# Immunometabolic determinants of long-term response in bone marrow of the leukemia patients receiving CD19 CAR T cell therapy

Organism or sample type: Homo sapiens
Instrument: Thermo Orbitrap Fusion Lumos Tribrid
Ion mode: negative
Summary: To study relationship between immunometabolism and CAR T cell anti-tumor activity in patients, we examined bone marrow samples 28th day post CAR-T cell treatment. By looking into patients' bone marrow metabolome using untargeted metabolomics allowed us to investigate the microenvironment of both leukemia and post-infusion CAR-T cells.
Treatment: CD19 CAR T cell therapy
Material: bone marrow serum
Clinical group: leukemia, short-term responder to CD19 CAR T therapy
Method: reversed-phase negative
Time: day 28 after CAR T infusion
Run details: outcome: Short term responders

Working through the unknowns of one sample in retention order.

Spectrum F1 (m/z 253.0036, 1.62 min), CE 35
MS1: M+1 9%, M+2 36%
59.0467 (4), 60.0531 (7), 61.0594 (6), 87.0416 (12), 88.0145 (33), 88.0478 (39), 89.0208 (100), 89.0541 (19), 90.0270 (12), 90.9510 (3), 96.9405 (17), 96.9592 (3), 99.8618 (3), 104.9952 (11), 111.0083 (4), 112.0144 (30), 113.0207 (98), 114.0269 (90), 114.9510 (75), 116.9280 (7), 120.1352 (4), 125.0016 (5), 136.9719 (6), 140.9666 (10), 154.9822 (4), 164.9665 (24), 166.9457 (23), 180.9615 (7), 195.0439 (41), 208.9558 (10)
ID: Tentative composition C13H7ClNaO2-. This ion alone may not settle the call. Some main peaks are unassigned, so the spectrum may be mixed.

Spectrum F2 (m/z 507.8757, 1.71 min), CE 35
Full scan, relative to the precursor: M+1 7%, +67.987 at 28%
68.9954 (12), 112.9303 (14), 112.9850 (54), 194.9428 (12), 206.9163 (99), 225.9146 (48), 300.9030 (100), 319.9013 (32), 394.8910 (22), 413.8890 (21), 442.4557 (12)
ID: Reads as inorganic or metal-containing ion. Confidence 0.80.

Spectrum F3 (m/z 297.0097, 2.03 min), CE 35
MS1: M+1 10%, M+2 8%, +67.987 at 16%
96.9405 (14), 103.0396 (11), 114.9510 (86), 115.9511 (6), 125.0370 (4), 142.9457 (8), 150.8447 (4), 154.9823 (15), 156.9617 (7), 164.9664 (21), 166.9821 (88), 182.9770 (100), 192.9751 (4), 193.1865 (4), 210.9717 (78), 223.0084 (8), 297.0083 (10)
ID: Reads as inorganic or metal-containing ion. Confidence 0.80.

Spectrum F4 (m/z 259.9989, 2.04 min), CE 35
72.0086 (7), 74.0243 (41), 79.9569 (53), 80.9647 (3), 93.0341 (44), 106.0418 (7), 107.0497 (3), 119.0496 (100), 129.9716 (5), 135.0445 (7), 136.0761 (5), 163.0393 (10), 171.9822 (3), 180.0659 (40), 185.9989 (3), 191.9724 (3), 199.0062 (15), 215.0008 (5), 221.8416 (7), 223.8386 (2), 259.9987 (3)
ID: No annotation. The spectrum may be mixed.

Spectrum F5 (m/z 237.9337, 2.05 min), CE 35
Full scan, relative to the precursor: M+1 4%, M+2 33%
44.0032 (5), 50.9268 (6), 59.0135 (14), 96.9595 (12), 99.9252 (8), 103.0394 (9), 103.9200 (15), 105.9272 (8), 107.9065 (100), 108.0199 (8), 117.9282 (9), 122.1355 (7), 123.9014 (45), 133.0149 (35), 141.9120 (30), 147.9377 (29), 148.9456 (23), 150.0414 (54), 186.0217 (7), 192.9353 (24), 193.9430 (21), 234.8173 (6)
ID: Reads as inorganic or metal-containing ion. Confidence 0.65.

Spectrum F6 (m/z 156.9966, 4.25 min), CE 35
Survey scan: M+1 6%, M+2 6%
41.9982 (5), 43.0185 (10, C2H3O-), 44.9978 (6, CHO2-), 61.0614 (2), 73.8856 (3), 79.9569 (100), 89.0239 (46), 93.0341 (49, C6H5O-), 113.0603 (4), 121.0092 (3), 139.8913 (3), 156.9958 (34, C6H5O3S- precursor)
ID: Likely Benzenesulfonic acid, O=S(=O)(O)c1ccccc1 (C6H6O3S, [M-H]-). Confidence 0.85.
Chance of each structure for C6H6O3S [M-H]-: Benzenesulfonic acid, O=S(=O)(O)c1ccccc1, p=0.85; none of these, p=0.15

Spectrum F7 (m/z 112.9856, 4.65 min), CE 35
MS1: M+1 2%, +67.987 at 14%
44.9978 (57), 68.9953 (100, CF3-)
ID: Likely Trifluoroacetic acid, O=C(O)C(F)(F)F (C2HF3O2, [M-H]-). Class: Carboxylic acids and derivatives. Confidence 0.81.
Chance of each structure for C2HF3O2 [M-H]-: Trifluoroacetic acid, O=C(O)C(F)(F)F, p=0.81; none of these, p=0.19

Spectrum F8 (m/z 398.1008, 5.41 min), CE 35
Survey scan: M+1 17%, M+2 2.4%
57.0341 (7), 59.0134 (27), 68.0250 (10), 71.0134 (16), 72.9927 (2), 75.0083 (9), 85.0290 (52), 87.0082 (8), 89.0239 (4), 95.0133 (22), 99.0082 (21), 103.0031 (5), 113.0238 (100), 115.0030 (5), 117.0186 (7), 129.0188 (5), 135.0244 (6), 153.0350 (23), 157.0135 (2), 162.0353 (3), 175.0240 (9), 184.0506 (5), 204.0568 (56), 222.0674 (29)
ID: Losses from the precursor: C6H8O6 to 222.0674.

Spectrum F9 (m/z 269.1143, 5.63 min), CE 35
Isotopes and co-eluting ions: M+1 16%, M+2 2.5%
45.9129 (10), 62.9473 (10), 66.0345 (13, C4H4N-), 68.9813 (10), 80.0502 (20, C5H6N-), 96.0449 (100, C5H6NO-), 100.9530 (15), 116.9479 (14), 136.1126 (18, C9H14N-), 144.9425 (17), 183.9902 (11), 207.1130 (30, C11H15N2O2-), 225.1232 (17, C11H17N2O3-), 247.0759 (11)
ID: Ion C12H17N2O5-, likely [M-H]- of C12H18N2O5; structure open. Confidence 0.79.

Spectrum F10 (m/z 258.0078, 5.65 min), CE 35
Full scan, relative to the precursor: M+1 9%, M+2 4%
79.9569 (57), 80.9647 (13, HO3S-), 92.0429 (5), 95.9678 (6), 102.9482 (17), 111.0516 (5), 134.0605 (58, C8H8NO-), 139.1242 (5), 149.9071 (22), 150.0557 (12, C8H8NO2-), 150.1771 (5), 151.9228 (18), 163.0264 (6), 167.9175 (27), 176.0345 (9, C9H6NO3-), 178.0502 (100, C9H8NO3-), 181.8970 (5), 219.8444 (11), 221.8418 (33), 258.0062 (20, C9H8NO6S- precursor)
ID: Ion C9H8NO6S-, likely [M-H]- of C9H9NO6S; structure open. Confidence 0.75.

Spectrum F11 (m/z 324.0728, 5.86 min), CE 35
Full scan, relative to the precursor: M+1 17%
57.0182 (30), 59.0134 (90, C2H3O2-), 71.0135 (68, C3H3O2-), 71.0666 (29), 72.9926 (99, C2HO3-), 85.0293 (58, C4H5O2-), 95.0178 (29), 101.0241 (30, C4H5O3-), 113.0238 (100, C5H5O3-), 122.1011 (29), 132.9173 (53), 175.0638 (30, C10H9NO2-•), 183.8310 (33), 193.0341 (87, C6H9O7-)
ID: Tentative composition C14H14NO8-. Confidence 0.79.
Chance of each structure for C14H15NO8 [M-H]-: Dihyroxy-1H-indole glucuronide I, O=C(O)C1OC(Oc2cc3[nH]ccc3cc2O)C(O)C(O)C1O, p=0.11; O=C(On1cc(O)c2ccccc21)C1OC(O)C(O)C(O)C1O, p=0.07; N#CC(OC(=O)C1OC(O)C(O)C(O)C1O)c1ccc(O)cc1, p=0.06; none of these, p=0.76

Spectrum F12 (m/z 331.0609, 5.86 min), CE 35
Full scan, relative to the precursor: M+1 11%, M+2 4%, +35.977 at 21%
57.0340 (2), 57.9752 (100, CNS-), 81.0732 (2), 83.0870 (2), 144.9428 (2), 193.1160 (2), 209.1131 (2), 298.0898 (2)
ID: Tentative composition C12H15N2O7S-. Confidence 0.62.
Chance of each structure for C12H16N2O7S [M-H]-: COC(=O)Cc1cn(C2OC(CO)C(O)C2O)c(=S)[nH]c1=O, p=0.46; none of these, p=0.54

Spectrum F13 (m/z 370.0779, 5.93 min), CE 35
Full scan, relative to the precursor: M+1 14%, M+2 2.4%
59.0134 (4), 71.0134 (3), 85.0290 (7, C4H5O2-), 93.0341 (30, C6H5O-), 99.0083 (3), 113.0238 (12, C5H5O3-), 150.0553 (100, C8H8NO2-), 194.0450 (79, C9H8NO4-)
ID: Tentatively O=C(O)CNC(=O)c1ccccc1OC1OC(C(=O)O)C(O)C(O)C1O or a related isomer (C15H17NO10, [M-H]-). Confidence 0.50.
Chance of each structure for C15H17NO10 [M-H]-: O=C(O)CNC(=O)c1ccccc1OC1OC(C(=O)O)C(O)C(O)C1O, p=0.13; O=C(O)CNC(=O)c1cccc(OC2OC(C(=O)O)C(O)C(O)C2O)c1, p=0.06; O=C(O)CNC(=O)c1ccc(OC2OC(C(=O)O)C(O)C(O)C2O)cc1 (in silico), p=0.05; none of these, p=0.76

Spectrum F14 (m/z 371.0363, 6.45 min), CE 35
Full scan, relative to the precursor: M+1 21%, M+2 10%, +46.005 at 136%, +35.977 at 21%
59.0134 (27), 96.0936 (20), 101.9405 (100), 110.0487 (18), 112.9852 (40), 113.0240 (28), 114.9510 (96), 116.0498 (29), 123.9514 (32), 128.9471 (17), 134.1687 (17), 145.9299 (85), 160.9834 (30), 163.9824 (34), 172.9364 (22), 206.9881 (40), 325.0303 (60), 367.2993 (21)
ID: No confident match or formula.

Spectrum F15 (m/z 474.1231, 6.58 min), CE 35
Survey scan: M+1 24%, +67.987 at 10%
59.0134 (4), 71.0134 (10, C3H3O2-), 75.0084 (2), 85.0290 (9, C4H5O2-), 87.0082 (23, C3H3O3-), 95.0132 (3), 99.0083 (3), 113.0238 (16, C5H5O3-), 114.0318 (2), 158.0365 (100, C10H6O2-•), 159.0291 (3), 159.0402 (2), 175.0241 (3), 176.0318 (2), 334.0684 (5)
ID: Ion C23H24NO8S-, likely [M-H]- of C23H25NO8S; structure open. Confidence 0.75.
Chance of each structure for C23H25NO8S [M-H]-: NCCC(Oc1cccc2cc(OC3OC(C(=O)O)C(O)C(O)C3O)ccc12)c1cccs1 (in silico), p=0.08; NCCC(Oc1cccc2c(OC3OC(C(=O)O)C(O)C(O)C3O)cccc12)c1cccs1 (in silico), p=0.06; NCCC(Oc1ccc(OC2OC(C(=O)O)C(O)C(O)C2O)c2ccccc12)c1cccs1 (in silico), p=0.04; none of these, p=0.82

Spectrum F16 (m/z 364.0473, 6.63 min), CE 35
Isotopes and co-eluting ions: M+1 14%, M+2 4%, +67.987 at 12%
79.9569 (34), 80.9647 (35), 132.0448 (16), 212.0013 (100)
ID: Tentative formulas, best first: C9H19NO10PS- (score 0.09, explains 95%).
